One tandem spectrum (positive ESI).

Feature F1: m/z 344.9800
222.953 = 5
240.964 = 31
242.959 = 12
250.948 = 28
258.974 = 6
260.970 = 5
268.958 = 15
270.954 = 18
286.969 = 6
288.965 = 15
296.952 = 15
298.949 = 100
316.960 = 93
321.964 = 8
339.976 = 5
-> Likely inorganic or metal-containing ion. tR 494 s.

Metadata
Mass spectrometer: Q-Exactive
Sample: run type: blank
Study: Pseudonitzschia Metabolomes
Accession: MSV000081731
